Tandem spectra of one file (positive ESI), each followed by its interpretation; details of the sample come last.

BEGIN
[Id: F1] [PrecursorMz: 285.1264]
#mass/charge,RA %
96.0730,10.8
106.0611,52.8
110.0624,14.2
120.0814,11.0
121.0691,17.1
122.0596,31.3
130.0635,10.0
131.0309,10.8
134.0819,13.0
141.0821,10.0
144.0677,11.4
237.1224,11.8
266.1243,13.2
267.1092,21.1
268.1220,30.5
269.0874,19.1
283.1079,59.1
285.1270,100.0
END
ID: Losses from the precursor: CH4S to 237.1224. Small ions: 122.0596 C7H8NO+. Formula: undetermined. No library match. Retention 5.7 min.

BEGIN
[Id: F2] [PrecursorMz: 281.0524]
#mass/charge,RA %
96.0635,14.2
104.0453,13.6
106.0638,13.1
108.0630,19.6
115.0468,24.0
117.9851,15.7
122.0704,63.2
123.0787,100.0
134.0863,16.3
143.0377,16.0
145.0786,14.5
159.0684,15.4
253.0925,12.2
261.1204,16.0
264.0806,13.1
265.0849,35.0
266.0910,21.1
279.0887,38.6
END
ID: Small ions: 122.0704 C6H8N3+, 106.0638 C7H8N+. Formula: undetermined. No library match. Retention 5.7 min.

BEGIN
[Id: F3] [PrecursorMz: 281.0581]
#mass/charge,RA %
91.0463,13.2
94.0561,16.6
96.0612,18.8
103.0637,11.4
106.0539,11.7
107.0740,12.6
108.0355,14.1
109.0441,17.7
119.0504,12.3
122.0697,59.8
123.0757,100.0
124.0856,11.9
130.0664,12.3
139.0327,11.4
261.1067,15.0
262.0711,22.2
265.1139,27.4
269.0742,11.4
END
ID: Formula: undetermined. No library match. Retention 5.8 min.

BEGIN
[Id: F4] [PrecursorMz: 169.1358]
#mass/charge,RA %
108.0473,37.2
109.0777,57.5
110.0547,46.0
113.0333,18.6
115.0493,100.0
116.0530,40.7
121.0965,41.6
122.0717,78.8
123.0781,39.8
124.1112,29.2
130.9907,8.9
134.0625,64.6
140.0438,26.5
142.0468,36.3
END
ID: Formula: undetermined. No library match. Retention 5.8 min.

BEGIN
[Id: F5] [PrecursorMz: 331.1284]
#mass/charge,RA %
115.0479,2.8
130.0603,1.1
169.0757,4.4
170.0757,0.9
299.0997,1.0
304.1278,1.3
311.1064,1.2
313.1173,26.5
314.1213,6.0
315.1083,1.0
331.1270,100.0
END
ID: Formula candidates: C17H19N2O5+ (52% of fragment height). Top candidate: [M+H]+ of C17H18N2O5. Assuming C17H19N2O5+: fragment formulas: 313.1173 C17H17N2O4+, 169.0757 C11H9N2+. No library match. Retention 5.9 min.

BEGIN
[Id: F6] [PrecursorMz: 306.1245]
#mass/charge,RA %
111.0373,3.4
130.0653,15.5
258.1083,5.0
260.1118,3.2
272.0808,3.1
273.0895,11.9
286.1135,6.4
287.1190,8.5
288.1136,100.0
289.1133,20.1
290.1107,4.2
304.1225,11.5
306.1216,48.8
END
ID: Small ions: 130.0653 C9H8N+. Formula candidates: C17H21ClNO2+ (39% of fragment height). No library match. Retention 5.9 min.

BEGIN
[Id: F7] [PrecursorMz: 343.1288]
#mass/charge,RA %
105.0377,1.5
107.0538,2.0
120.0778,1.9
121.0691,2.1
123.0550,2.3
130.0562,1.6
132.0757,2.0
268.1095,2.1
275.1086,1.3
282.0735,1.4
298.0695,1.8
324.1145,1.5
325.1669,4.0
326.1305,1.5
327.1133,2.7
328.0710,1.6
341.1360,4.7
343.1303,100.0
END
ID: Losses from the precursor: C2H7N to 298.0695. Small ions: 123.0550 C6H7N2O+. Formula: undetermined. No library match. Retention 5.9 min.

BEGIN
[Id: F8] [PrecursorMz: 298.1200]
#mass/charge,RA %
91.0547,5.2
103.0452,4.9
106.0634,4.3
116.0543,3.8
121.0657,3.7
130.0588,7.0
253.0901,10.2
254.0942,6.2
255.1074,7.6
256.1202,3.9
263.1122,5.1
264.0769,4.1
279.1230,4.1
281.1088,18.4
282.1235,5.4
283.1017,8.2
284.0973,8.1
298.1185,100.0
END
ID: Best ion formula, uncertain: C16H16N3O3+. This scan alone may not settle the call. Retention 6.0 min.

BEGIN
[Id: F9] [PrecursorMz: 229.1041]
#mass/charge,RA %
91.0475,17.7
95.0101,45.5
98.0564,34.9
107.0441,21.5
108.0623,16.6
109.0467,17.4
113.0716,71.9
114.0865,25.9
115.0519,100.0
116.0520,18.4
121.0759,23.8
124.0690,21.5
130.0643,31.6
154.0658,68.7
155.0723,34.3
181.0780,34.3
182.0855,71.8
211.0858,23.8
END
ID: Small ions: 130.0643 C9H8N+, 121.0759 C7H9N2+. Formula: undetermined. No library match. Retention 6.0 min.

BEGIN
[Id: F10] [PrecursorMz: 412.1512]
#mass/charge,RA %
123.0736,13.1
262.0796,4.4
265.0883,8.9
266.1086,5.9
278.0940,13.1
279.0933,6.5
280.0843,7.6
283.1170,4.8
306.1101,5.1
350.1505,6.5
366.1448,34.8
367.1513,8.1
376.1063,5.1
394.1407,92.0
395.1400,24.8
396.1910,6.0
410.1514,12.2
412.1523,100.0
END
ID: Losses from the precursor: CH2O2 to 366.1448. Formula candidates: C16H27N3NaO6S+ (74% of fragment height). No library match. Retention 6.1 min.

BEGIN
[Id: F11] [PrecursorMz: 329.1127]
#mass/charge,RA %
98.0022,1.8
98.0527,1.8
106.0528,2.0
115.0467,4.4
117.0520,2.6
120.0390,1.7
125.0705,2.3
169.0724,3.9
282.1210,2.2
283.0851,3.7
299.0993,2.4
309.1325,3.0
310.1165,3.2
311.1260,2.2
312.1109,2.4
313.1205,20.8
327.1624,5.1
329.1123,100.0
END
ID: Losses from the precursor: CH2O to 299.0993. Small ions: 125.0705 C6H9N2O+. Formula: undetermined. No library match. Retention 6.1 min.

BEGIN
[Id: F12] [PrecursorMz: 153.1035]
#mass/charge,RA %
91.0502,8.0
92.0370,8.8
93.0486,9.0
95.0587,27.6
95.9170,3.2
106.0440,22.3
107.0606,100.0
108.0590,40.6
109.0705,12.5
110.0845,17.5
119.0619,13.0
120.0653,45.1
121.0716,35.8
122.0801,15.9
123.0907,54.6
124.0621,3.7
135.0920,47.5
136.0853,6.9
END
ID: Losses from the precursor: H2O to 135.0920, C2H6O to 107.0606. Formula: undetermined. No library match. Retention 6.3 min.

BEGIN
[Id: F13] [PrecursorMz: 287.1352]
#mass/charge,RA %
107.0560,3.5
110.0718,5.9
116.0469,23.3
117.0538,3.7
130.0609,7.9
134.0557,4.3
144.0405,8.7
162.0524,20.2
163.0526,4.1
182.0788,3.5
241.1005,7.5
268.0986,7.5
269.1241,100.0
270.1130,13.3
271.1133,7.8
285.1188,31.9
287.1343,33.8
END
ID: Losses from the precursor: H2O to 269.1241. Formula candidates: C11H19N4O5+ (62% of fragment height). Top candidate: [M+H]+ of C11H18N4O5. Assuming C11H19N4O5+: fragments: 269.1241 C11H17N4O4+, 144.0405 C4H6N3O3+, 134.0557 C3H8N3O3+, 130.0609 C4H8N3O2+. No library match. Retention 6.3 min.

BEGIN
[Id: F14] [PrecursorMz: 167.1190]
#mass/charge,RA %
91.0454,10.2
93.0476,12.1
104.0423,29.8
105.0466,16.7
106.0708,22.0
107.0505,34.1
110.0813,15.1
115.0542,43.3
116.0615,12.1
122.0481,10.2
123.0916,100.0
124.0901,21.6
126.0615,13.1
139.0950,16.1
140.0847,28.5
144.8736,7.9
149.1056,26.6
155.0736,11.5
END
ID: Small ions: 123.0916 C7H11N2+. Formula: undetermined. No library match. Retention 6.3 min.

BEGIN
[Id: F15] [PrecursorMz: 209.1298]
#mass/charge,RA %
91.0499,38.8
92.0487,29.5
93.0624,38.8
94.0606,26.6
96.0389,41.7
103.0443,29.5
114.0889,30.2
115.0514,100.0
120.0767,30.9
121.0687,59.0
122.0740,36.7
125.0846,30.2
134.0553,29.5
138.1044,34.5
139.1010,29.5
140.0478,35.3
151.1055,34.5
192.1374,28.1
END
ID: Formula: undetermined. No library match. Retention 6.5 min.

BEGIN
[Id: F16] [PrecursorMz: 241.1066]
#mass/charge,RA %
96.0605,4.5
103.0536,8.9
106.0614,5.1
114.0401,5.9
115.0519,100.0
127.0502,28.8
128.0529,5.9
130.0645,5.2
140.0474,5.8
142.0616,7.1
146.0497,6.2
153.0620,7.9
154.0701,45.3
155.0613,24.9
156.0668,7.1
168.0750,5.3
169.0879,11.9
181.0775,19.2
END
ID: Small ions: 130.0645 C9H8N+, 103.0536 C8H7+. Formula: undetermined. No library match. Retention 6.5 min.

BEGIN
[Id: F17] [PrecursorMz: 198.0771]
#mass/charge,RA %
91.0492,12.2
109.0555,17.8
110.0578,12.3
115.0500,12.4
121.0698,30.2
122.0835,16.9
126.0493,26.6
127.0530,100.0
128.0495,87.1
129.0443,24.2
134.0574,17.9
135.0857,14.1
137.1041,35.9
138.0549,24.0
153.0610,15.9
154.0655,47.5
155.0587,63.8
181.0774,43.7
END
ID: Losses from the precursor: C2H4O2 to 138.0549. Small ions: 138.0549 C7H8NO2+, 129.0443 C8H5N2+, 128.0495 C9H6N+, 127.0530 C10H7+. Formula: undetermined. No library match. Retention 6.6 min.

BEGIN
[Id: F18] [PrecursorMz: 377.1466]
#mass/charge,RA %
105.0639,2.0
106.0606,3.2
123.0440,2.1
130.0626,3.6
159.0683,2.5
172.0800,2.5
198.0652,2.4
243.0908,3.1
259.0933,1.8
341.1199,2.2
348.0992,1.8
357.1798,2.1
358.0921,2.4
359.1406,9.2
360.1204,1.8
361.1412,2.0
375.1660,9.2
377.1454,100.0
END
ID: Best ion formula, uncertain: C17H21N4O6+. The call may need more than this one scan. Retention 6.6 min.

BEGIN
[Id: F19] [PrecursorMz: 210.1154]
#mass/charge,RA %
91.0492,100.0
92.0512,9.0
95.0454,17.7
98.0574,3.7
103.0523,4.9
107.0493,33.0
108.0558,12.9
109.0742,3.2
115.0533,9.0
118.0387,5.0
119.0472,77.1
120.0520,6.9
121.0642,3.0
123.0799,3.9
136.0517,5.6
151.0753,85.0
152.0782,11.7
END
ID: Formula: undetermined. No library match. Retention 6.8 min.

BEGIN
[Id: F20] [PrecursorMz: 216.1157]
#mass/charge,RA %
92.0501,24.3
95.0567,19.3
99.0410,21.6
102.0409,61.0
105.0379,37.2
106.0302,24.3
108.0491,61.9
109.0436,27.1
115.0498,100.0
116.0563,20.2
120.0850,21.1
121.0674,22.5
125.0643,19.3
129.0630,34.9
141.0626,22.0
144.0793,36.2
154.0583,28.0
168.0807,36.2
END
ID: Formula: undetermined. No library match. Retention 6.9 min.

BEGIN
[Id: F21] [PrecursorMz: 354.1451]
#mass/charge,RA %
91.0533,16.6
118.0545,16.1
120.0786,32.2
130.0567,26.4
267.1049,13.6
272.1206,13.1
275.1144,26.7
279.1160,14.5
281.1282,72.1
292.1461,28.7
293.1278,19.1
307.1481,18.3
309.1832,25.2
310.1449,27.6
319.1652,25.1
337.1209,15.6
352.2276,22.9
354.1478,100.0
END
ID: Small ions: 91.0533 C7H7+. Formula: undetermined. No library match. Retention 7.1 min.

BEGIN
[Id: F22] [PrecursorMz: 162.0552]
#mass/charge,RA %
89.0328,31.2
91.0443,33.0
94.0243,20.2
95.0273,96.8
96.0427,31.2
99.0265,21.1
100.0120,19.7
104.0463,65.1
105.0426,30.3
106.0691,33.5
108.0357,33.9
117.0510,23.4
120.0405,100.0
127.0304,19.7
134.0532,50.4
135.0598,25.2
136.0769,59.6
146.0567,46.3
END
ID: Best ion formula, uncertain: C9H8NO2+. Much of the strong signal is not assigned to this ion. Retention 7.2 min.

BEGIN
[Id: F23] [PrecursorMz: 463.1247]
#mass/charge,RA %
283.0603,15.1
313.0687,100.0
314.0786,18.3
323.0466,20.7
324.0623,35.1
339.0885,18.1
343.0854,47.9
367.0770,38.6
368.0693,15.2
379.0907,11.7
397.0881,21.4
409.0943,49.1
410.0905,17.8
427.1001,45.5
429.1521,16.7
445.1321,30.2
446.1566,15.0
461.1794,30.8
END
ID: Composition C22H23O11+; not identified further. Retention 7.4 min.

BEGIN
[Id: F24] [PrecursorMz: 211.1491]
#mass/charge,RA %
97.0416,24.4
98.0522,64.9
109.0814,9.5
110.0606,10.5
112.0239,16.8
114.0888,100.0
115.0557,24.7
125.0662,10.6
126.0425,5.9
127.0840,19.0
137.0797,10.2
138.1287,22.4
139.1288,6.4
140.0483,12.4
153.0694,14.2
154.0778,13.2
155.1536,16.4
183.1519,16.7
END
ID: Losses from the precursor: CO to 183.1519. Formula: undetermined. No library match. Retention 7.4 min.

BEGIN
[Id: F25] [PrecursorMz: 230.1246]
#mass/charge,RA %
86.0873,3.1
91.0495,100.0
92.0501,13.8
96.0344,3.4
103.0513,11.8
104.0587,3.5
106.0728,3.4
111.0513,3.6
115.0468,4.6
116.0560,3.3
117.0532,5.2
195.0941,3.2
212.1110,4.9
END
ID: Formula: undetermined. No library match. Retention 7.5 min.

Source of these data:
Organism: Microbacteriaceae
MS platform: micrOTOF-Q II
Medium: A1 liquid medium
Extract: ethyl acetate
Method: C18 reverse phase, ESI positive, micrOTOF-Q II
Material: bacterial culture extract
Setting: marine, Antarctica
Insecticidal activity class: C
Study: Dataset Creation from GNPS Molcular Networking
Tags: Marine, Bacteria
Repository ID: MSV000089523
